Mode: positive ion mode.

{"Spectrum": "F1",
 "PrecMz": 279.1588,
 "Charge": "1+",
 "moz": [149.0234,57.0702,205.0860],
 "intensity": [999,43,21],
 "annotation": ["C8H5O3+","C4H9+",""]}
ID: [M+H]+ of C16H22O4; a weak lead is Dibutyl phthalate, CCCCOC(=O)c1ccccc1C(=O)OCCCC or something close to it. Class: Benzene and substituted derivatives.
Ranked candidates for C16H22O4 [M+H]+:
  Dibutyl phthalate, CCCCOC(=O)c1ccccc1C(=O)OCCCC: 0.41
  Octyl hydrogen phthalate, CCCCCCCCOC(=O)c1ccccc1C(=O)O: 0.12
  Butyl isobutyl phthalate, CCCCOC(=O)c1ccccc1C(=O)OCC(C)C: 0.07
  Diisobutyl phthalate, CC(C)COC(=O)c1ccccc1C(=O)OCC(C)C: 0.05
  none of these: 0.35

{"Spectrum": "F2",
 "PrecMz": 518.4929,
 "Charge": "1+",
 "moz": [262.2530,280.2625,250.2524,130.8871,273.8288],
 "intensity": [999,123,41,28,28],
 "annotation": ["C18H32N+","C18H34NO+","C17H32N+","",""]}
ID: Tentatively the lipid Cer 34:2;O2 (C34H65NO3, [M+H-H2O]+).

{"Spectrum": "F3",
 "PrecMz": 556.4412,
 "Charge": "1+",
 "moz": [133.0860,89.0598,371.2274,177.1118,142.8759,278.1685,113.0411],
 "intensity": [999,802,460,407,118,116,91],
 "annotation": ["C6H13O3+","C4H9O2+","C16H35O9+","C8H17O4+","","",""]}
ID: Likely Octaethylene glycol monododecyl ether, CCCCCCCCCCCCOCCOCCOCCOCCOCCOCCOCCOCCO or a close isomer (C28H58O9, [M+NH4]+). Class: Organooxygen compounds.
Ranked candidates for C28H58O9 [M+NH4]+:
  Octaethylene glycol monododecyl ether, CCCCCCCCCCCCOCCOCCOCCOCCOCCOCCOCCOCCO: 0.75
  none of these: 0.25

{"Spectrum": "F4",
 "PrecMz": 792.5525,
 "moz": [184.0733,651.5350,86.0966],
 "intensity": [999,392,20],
 "annotation": ["C5H15NO4P+","C43H71O4+",""]}
ID: Tentative composition C45H79NO8P+.

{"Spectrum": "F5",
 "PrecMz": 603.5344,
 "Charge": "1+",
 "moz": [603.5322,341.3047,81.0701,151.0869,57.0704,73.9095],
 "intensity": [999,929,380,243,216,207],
 "annotation": ["C39H71O4+ (precursor)","C21H41O3+","C6H9+","","C4H9+",""]}
ID: C39H71O4+; most likely C39H72O5 as [M+H-H2O]+. No structure assigned. Class: Glycerolipids. A better scan would help confirm this.

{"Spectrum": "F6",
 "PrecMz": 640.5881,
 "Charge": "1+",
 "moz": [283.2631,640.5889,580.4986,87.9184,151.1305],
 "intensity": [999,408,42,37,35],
 "annotation": ["C18H35O2+","C39H78NO5+ (precursor)","","",""]}
ID: Tentative composition C39H78NO5+.

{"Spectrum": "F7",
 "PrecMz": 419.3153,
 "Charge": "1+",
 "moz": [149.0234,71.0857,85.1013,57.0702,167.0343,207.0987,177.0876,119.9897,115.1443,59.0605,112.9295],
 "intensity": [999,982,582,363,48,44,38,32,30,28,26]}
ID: Formula candidates: C26H43O4+ (score 0.88, explains 77%). Top candidate: [M+H]+ of C26H42O4. Under C26H43O4+: assigned ions: 167.0343 C8H7O4+, 149.0234 C8H5O3+, 85.1013 C6H13+, 71.0857 C5H11+, 57.0702 C4H9+. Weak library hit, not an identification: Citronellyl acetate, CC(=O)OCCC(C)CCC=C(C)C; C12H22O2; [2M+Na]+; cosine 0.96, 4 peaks.

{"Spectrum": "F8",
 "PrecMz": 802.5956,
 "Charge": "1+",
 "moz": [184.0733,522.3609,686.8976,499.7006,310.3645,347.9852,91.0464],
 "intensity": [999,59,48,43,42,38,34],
 "annotation": ["C5H15NO4P+","","","","","",""]}
ID: Probably PC 36:2;O, C44H84NO9P, as [M+H]+.

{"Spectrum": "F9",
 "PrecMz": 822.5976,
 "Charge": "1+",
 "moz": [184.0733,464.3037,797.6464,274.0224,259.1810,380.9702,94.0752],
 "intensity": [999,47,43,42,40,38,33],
 "annotation": ["C5H15NO4P+","","","","","",""]}
ID: Tentative composition C47H85NO8P+. A better scan would help confirm this.

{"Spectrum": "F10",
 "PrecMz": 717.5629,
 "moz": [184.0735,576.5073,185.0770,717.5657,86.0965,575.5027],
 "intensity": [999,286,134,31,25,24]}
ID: Probably PC O-32:2, C40H78NO7P, as [M+H]+. What was isolated is the M+1 isotope of that ion.

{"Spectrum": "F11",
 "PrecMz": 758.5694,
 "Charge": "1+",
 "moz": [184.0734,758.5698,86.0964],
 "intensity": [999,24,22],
 "annotation": ["C5H15NO4P+","C42H81NO8P+ (precursor)",""]}
ID: Probably PC 34:2, C42H80NO8P, as [M+H]+.

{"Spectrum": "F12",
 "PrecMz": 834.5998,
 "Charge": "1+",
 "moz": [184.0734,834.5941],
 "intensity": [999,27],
 "annotation": ["C5H15NO4P+","C48H85NO8P+ (precursor)"]}
ID: C48H85NO8P+; most likely C48H84NO8P as [M+H]+. No structure assigned.

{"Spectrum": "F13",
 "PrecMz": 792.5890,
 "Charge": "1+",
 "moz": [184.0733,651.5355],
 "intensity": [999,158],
 "annotation": ["C5H15NO4P+","C43H71O4+"]}
ID: C46H83NO7P+; most likely C46H82NO7P as [M+H]+. No structure assigned.

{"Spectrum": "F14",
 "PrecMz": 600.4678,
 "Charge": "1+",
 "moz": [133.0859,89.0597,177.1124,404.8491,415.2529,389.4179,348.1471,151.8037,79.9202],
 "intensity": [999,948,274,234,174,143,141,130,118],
 "annotation": ["C6H13O3+","C4H9O2+","C8H17O4+","","C18H39O10+","","","",""]}
ID: [M+NH4]+ of C30H62O10; a weak lead is Polidocanol, CCCCCCCCCCCCOCCOCCOCCOCCOCCOCCOCCOCCOCCO or something close to it. Class: Organooxygen compounds.
Ranked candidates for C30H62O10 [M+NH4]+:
  Polidocanol, CCCCCCCCCCCCOCCOCCOCCOCCOCCOCCOCCOCCOCCO: 0.70
  none of these: 0.30

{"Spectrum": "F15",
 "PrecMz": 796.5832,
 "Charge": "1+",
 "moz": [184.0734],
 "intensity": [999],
 "annotation": ["C5H15NO4P+"]}
ID: Tentative composition C45H83NO8P+.

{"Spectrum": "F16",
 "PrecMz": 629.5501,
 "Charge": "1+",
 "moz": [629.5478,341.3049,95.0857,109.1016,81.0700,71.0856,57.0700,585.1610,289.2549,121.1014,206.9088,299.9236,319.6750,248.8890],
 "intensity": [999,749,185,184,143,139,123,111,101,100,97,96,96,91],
 "annotation": ["C41H73O4+ (precursor)","C21H41O3+","C7H11+","C8H13+","C6H9+","C5H11+","C4H9+","","","C9H13+","","","",""]}
ID: Tentative composition C41H73O4+.

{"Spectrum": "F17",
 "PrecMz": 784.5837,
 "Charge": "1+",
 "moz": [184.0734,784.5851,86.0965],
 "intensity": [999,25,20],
 "annotation": ["C5H15NO4P+","C44H83NO8P+ (precursor)",""]}
ID: Probably PC 36:3, C44H82NO8P, as [M+H]+.

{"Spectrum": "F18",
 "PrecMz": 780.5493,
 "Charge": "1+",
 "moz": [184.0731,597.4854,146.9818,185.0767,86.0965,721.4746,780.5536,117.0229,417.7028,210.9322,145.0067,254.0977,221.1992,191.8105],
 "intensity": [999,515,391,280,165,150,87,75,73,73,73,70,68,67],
 "annotation": ["","","C2H5NaO4P+","","C5H12N+","","C42H80NNaO8P+ (precursor)","","","","","","",""]}
ID: Tentative composition C42H80NNaO8P+.

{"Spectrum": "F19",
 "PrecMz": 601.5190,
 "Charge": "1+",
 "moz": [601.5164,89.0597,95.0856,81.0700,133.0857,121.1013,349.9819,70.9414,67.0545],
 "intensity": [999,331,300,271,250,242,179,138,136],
 "annotation": ["C37H70NaO4+ (precursor)","","C7H11+","C6H9+","","C9H13+","","","C5H7+"]}
ID: Tentative composition C37H70NaO4+. This ion alone may not settle the call.

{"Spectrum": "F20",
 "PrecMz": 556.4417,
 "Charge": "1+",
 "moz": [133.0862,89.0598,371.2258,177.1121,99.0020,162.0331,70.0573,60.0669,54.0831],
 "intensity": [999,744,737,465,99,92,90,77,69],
 "annotation": ["C6H13O3+","C4H9O2+","","C8H17O4+","","","","",""]}
ID: Likely Octaethylene glycol monododecyl ether, CCCCCCCCCCCCOCCOCCOCCOCCOCCOCCOCCOCCO or a close isomer (C28H58O9, [M+NH4]+). Class: Organooxygen compounds.
Ranked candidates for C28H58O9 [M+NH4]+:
  Octaethylene glycol monododecyl ether, CCCCCCCCCCCCOCCOCCOCCOCCOCCOCCOCCOCCO: 0.74
  none of these: 0.26

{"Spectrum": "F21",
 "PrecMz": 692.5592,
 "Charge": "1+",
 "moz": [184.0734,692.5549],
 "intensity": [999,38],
 "annotation": ["C5H15NO4P+","C38H79NO7P+ (precursor)"]}
ID: C38H79NO7P+; most likely C38H78NO7P as [M+H]+. No structure assigned. Class: Glycerophospholipids. A better scan would help confirm this.

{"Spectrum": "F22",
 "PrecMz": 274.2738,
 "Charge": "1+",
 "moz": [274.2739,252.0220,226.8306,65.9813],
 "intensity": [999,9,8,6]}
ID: Tentative composition C16H36NO2+.

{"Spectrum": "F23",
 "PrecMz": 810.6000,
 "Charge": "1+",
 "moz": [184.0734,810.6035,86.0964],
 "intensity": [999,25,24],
 "annotation": ["C5H15NO4P+","C46H85NO8P+ (precursor)",""]}
ID: C46H85NO8P+; most likely C46H84NO8P as [M+H]+. No structure assigned.

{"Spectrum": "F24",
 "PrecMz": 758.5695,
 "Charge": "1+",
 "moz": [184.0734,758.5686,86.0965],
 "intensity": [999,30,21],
 "annotation": ["C5H15NO4P+","C42H81NO8P+ (precursor)",""]}
ID: Probably PC 34:2, C42H80NO8P, as [M+H]+.

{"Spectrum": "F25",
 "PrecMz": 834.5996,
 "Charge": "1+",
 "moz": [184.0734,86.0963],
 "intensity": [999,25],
 "annotation": ["C5H15NO4P+",""]}
ID: Probably PC 40:6, C48H84NO8P, as [M+H]+.

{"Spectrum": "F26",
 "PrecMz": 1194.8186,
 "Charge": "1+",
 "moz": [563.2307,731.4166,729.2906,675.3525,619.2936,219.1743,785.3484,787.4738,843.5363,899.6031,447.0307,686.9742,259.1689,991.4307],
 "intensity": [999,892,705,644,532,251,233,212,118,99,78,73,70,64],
 "annotation": ["","C44H59O9+","C41H45O12+","C40H51O9+","","C15H23O+","","","","C56H83O9+","","","C17H23O2+",""]}
ID: Tentative composition C73H112NO12+.

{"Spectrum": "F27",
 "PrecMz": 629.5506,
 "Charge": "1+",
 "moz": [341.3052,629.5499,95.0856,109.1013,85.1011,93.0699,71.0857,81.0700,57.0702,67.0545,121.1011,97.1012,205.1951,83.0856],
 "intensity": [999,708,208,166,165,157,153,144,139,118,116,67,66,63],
 "annotation": ["C21H41O3+","C41H73O4+ (precursor)","C7H11+","C8H13+","C6H13+","C7H9+","C5H11+","C6H9+","C4H9+","C5H7+","C9H13+","C7H13+","C15H25+","C6H11+"]}
ID: Tentative composition C41H73O4+.

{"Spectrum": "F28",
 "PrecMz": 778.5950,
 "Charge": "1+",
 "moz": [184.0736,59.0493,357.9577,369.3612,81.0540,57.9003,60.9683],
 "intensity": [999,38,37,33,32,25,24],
 "annotation": ["C5H15NO4P+","","","","","",""]}
ID: Tentatively the lipid PS O-36:0 (C42H84NO9P, [M+H]+).

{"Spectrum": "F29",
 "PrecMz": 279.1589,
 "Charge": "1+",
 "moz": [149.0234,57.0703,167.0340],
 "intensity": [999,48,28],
 "annotation": ["C8H5O3+","C4H9+",""]}
ID: [M+H]+ of C16H22O4; best candidate, uncertain: MEHP, CCCCC(CC)COC(=O)c1ccccc1C(=O)O.
Ranked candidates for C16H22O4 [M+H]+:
  MEHP, CCCCC(CC)COC(=O)c1ccccc1C(=O)O: 0.66
  Octyl hydrogen phthalate, CCCCCCCCOC(=O)c1ccccc1C(=O)O: 0.04
  none of these: 0.30

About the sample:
Sample origin: Homo sapiens
Instrument: Thermo Q Exactive Orbitrap
Study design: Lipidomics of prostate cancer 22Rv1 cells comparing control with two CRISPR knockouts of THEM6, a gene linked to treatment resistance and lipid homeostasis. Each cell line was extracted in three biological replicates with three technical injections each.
Material: prostate cancer cells
Strain: 22Rv1
Genotype: THEM6 knockout 2 (CRISPR)
Extract: butanol-methanol 1:1
Sample: chromatography: Reversed phase; Acquity CSH C18 (100 x 2.1mm, 1.7um)
Dataset: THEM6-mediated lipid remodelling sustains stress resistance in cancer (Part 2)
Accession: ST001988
